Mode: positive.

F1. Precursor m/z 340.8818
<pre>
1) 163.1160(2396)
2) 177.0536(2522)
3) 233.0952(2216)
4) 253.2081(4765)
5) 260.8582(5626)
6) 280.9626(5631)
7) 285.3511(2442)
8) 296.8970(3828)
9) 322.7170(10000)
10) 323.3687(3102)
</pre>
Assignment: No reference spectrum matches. No formula scored well. RT = 1.6 min

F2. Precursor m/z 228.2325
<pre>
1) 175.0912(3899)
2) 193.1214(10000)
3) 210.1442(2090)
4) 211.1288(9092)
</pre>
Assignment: Ion formula probably C14H30NO+. A better scan would help confirm this. Much of the strong signal is not assigned to this ion. RT = 6.7 min

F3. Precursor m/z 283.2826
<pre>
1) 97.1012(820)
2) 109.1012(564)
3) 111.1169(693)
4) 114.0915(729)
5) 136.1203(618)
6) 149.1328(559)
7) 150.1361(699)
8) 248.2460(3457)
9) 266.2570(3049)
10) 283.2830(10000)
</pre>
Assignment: Composition C18H36NO+; not identified further. The selected precursor is its M+1 isotope peak. RT = 12.5 min

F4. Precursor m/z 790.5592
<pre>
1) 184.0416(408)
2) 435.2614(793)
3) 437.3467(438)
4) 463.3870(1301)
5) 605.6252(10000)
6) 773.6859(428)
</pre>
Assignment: Ion formula probably C42H81NO10P+. RT = 43.2 min.
Peak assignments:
  437.3467 C23H49O7+
  605.6252 C41H81O2+

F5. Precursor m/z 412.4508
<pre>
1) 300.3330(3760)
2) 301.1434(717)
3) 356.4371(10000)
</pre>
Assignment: Composition C27H58NO+; not identified further. A better scan would help confirm this. RT = 68.0 min

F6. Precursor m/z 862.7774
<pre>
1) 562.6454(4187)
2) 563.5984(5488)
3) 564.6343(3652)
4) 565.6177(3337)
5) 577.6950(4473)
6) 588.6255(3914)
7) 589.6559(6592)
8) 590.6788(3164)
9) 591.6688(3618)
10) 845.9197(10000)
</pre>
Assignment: Ion formula probably C54H102NO6+. The selected precursor is its M+2 isotope peak. RT = 70.3 min

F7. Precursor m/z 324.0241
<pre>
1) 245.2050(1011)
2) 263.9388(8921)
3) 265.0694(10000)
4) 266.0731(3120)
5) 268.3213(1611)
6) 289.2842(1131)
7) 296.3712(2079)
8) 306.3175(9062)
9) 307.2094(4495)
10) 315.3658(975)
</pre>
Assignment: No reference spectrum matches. No formula scored well. RT = 75.6 min

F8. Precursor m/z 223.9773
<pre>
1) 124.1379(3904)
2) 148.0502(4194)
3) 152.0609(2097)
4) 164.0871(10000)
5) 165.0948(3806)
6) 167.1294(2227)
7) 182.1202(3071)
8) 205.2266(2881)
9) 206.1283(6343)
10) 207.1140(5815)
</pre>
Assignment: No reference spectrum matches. No formula scored well. RT = 78.5 min

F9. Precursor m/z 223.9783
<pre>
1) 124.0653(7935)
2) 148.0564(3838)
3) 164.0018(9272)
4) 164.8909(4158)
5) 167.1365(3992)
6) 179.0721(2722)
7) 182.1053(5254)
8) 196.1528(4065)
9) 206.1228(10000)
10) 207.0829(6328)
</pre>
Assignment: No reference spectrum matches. No formula scored well. RT = 79.9 min

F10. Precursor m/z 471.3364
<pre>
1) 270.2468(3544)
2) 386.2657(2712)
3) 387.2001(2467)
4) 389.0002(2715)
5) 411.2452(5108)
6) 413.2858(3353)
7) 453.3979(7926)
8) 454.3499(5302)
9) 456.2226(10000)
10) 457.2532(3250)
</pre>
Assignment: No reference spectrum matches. No formula scored well. RT = 87.9 min

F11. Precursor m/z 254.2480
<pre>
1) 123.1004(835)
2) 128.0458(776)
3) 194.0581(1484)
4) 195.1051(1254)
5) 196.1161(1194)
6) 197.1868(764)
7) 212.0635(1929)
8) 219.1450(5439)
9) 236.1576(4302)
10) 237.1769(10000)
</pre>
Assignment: Composition C16H32NO+; not identified further. A better scan would help confirm this. Much of the strong signal is not assigned to this ion. RT = 89.2 min

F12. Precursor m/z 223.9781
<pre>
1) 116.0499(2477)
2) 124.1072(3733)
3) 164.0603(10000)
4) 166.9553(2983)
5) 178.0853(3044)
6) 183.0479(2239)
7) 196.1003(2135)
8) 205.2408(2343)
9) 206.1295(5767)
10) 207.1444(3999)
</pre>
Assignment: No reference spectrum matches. No formula scored well. RT = 89.9 min

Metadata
Source: Homo sapiens
Instrument: LTQ Orbitrap Velos
Study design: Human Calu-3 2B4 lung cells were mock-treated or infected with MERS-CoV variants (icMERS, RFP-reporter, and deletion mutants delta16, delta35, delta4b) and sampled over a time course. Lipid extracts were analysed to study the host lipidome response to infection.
Material: Calu-3 2B4 cells
Time: 7 hours
Method: lipidomics, positive mode
Treatment: mock infection
Data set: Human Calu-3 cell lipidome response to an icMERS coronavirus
